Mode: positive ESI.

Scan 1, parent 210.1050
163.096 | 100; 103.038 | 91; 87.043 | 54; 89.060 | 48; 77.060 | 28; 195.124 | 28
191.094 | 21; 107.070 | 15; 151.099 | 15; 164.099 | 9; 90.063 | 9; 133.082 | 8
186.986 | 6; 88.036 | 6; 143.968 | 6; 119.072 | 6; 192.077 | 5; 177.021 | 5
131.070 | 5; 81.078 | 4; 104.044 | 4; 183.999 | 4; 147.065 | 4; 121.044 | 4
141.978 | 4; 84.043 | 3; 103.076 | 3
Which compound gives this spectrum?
No confident formula. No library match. Observed at 0.9 min.

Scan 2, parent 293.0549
265.060 | 100 "C15H9N2O3+ (CO lost)"; 177.042 | 45; 247.055 | 24; 115.006 | 16; 221.071 | 12 "C14H9N2O+ (C2O3 lost)"; 133.019 | 10
179.150 | 7; 159.036 | 7; 120.076 | 7; 248.037 | 7; 271.045 | 6; 207.111 | 6
270.905 | 6; 177.111 | 6; 238.939 | 6; 195.049 | 5; 226.019 | 5; 248.061 | 5
269.944 | 5; 182.992 | 4; 203.056 | 4; 250.043 | 4; 251.067 | 4; 112.074 | 4
196.060 | 4; 267.880 | 4; 268.128 | 4; 82.981 | 4
Best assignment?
Tentative composition C16H9N2O4+. This scan alone may not settle the call. Observed at 0.9 min.

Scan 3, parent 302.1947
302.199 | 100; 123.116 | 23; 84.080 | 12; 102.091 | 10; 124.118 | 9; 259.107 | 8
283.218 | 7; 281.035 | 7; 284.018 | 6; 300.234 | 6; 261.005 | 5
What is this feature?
By mass alone: 123.116 C9H15+, 84.080 C5H10N+. Commonly read as 84.080 (lysine or pipecolate immonium), though other structures fit. Candidate ion formulas, none certain: C15H28NO5+ (score 0.14, explains 39%). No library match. Observed at 1.5 min.

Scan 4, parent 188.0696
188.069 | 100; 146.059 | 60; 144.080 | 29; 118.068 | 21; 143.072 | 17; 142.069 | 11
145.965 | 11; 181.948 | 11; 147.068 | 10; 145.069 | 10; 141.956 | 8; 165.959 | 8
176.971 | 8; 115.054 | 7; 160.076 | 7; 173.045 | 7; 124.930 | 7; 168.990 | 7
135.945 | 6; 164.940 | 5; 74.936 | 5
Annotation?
Tentative composition C11H10NO2+. Observed at 1.5 min.

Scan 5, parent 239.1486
89.060 | 100 "C4H9O2+ (*CCOCCO)"; 133.085 | 100; 239.147 | 89 "C10H23O6+ (precursor)"; 177.111 | 23; 151.095 | 15; 90.065 | 14
226.116 | 13; 195.123 | 11 "C8H19O5+ (C2H4O lost)"; 215.011 | 10; 88.952 | 10; 168.083 | 10; 171.968 | 9
120.015 | 7; 133.033 | 7; 223.118 | 7 "C9H19O6+ (CH4 lost)"; 107.073 | 7; 135.044 | 7; 201.014 | 7
141.012 | 7; 192.028 | 6; 232.945 | 5; 207.909 | 5
What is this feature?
Likely pentaethylene glycol, OCCOCCOCCOCCOCCO (C10H22O6, [M+H]+). Likely class: Organooxygen compounds. This scan alone may not settle the call. Observed at 1.8 min.
Possible structures for C10H22O6 [M+H]+ (probability): pentaethylene glycol, OCCOCCOCCOCCOCCO (0.83); other (0.17)

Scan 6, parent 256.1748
239.148 | 100 "C10H23O6+ (NH3 lost)"; 133.086 | 34; 89.060 | 27 "C4H9O2+ (*CCOCCO)"; 240.155 | 7; 177.111 | 6; 195.120 | 5
151.097 | 5 "C6H15O4+ (*OCCOCCOCCO)"; 239.106 | 3
What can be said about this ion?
Likely pentaethylene glycol, OCCOCCOCCOCCOCCO (C10H22O6, [M+NH4]+). Likely class: Organooxygen compounds. Observed at 1.8 min.
Possible structures for C10H22O6 [M+NH4]+ (probability): pentaethylene glycol, OCCOCCOCCOCCOCCO (0.74); other (0.26)

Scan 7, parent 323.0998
277.096 | 100 "C10H18N2O5P+ (CH2O2 lost)"; 295.106 | 23 "C10H20N2O6P+ (CO lost)"; 251.085 | 22; 163.026 | 15 "C4H8N2O3P+"; 145.018 | 13; 278.096 | 13
233.067 | 9 "C8H14N2O4P+ (C3H6O3 lost)"; 323.100 | 8 "C11H20N2O7P+ (precursor)"; 279.104 | 5; 207.051 | 5; 225.059 | 5; 181.041 | 5
219.061 | 5; 171.033 | 4; 209.061 | 4; 204.057 | 4; 232.053 | 4; 287.130 | 4
143.008 | 3; 161.010 | 3; 226.067 | 3; 302.045 | 3; 319.120 | 3; 189.045 | 3
205.028 | 3; 237.041 | 3; 248.026 | 3; 296.118 | 3
Annotation?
[M+H]+ of C11H19N2O7P; best candidate, uncertain: CC(C)(C)c1onc(OCP(=O)(O)O)c1CC(N)C(=O)O. This scan alone may not settle the call. Observed at 1.8 min.
Possible structures for C11H19N2O7P [M+H]+ (probability): CC(C)(C)c1onc(OCP(=O)(O)O)c1CC(N)C(=O)O (0.62); other (0.38)

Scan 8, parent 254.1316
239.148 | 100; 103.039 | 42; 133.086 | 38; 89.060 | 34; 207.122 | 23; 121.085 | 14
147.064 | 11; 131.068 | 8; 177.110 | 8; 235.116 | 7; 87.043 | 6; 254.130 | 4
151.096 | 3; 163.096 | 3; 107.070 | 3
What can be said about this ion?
No confident formula. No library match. Observed at 1.8 min.

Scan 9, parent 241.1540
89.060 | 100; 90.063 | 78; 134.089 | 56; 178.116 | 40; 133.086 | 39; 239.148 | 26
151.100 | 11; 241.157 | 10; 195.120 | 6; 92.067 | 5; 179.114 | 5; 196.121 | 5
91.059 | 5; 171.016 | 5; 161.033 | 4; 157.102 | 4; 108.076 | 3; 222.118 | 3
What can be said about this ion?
By mass alone: 89.060 C4H9O2+. Commonly read as 89.060 (polyethylene glycol unit), though other structures fit. No confident formula. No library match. Observed at 1.8 min.

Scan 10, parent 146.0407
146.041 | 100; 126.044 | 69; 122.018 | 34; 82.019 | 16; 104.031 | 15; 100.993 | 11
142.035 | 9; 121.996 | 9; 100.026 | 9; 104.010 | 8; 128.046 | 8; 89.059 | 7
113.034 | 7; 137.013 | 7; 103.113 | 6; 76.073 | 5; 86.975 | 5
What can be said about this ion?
Precursor loses C2H2O to 104.031. No confident formula. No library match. Observed at 1.8 min.

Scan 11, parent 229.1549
116.070 | 100 "C5H10NO2+"; 229.154 | 67 "C11H21N2O3+ (precursor)"; 86.098 | 23; 163.949 | 12; 200.994 | 9; 135.946 | 7
217.809 | 7; 204.971 | 6; 213.112 | 6; 167.067 | 5; 172.949 | 4
What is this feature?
C11H21N2O3+; most likely C11H20N2O3 as [M+H]+. No structure assigned. Likely class: Carboxylic acids and derivatives. This scan alone may not settle the call. Observed at 1.9 min.
Possible structures for C11H20N2O3 [M+H]+ (probability): H-Ile-Pro-OH, CCC(C)C(N)C(=O)N1CCCC1C(=O)O (0.16); Leucylproline, CC(C)CC(N)C(=O)N1CCCC1C(=O)O (0.12); other (0.72)

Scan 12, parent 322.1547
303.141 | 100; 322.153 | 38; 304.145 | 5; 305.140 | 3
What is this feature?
Tentative composition C19H20N3O2+. This scan alone may not settle the call. Observed at 2.0 min.

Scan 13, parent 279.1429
103.038 | 100 "C4H7O3+"; 147.064 | 32 "C6H11O4+"; 191.089 | 26; 87.045 | 19; 248.100 | 16; 169.081 | 12
105.044 | 12; 251.081 | 12; 163.094 | 11; 228.914 | 11; 101.021 | 11; 233.065 | 10
89.055 | 10; 131.067 | 10; 175.094 | 10; 99.043 | 9 "C5H7O2+"; 200.982 | 9; 239.008 | 8
253.034 | 8; 86.059 | 7; 237.004 | 7; 146.066 | 7; 191.062 | 7; 263.228 | 6
192.097 | 6; 253.006 | 5
Identity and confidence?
Tentative composition C12H23O7+. Observed at 2.1 min.

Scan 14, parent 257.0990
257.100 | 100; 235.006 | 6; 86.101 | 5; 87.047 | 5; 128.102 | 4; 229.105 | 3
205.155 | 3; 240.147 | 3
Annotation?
Tentative composition C10H18NaO6+. Observed at 2.1 min.

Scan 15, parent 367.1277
321.121 | 100 "C19H17N2O3+ (CH2O2 lost)"; 251.082 | 23 "C15H11N2O2+"; 277.095 | 17 "C17H13N2O2+ (C3H6O3 lost)"; 322.126 | 12; 233.069 | 11 "C15H9N2O+"; 189.044 | 10
207.057 | 8; 365.173 | 4; 163.028 | 4; 145.019 | 3
Best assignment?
C20H19N2O5+; most likely C20H18N2O5 as [M+H]+. No structure assigned. This scan alone may not settle the call. Observed at 2.1 min.

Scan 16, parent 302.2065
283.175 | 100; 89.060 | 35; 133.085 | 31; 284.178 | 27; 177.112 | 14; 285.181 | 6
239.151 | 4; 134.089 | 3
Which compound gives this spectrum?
Likely magnesium adduct ion: MgC16H31O2Na+. Observed at 2.1 min.

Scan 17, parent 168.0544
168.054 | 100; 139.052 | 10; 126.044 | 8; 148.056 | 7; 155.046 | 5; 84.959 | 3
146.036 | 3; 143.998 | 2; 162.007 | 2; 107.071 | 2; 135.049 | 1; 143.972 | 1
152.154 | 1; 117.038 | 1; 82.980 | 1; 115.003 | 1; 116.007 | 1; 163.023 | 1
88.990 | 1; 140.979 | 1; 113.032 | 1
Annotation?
Precursor loses C2H2O to 126.044. By mass alone: 107.071 C4H11O3+. No confident formula. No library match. Observed at 2.2 min.

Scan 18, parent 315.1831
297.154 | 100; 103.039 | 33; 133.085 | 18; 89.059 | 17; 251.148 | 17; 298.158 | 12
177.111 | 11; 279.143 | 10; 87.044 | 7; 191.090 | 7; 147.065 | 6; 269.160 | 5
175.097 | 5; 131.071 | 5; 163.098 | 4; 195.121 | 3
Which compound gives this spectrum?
Likely magnesium adduct ion: MgC15H31O3S+. Observed at 2.2 min.

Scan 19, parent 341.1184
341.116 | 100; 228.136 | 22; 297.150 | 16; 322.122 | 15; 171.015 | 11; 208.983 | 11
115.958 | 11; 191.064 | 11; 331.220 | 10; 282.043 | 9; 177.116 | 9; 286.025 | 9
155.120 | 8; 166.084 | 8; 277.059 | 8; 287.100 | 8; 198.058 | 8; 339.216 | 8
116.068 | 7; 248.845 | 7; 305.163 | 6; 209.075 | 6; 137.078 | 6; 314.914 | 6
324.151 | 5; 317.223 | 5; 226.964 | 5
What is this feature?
Precursor loses C3H9N to 282.043, C5H8O4 to 209.075. No confident formula. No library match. Observed at 2.2 min.

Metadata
Species: Homo sapiens
Acquired on: maXis
Study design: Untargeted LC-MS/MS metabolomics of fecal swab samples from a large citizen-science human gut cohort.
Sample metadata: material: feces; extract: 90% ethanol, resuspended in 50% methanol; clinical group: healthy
Study: AmericanGut3K dataset
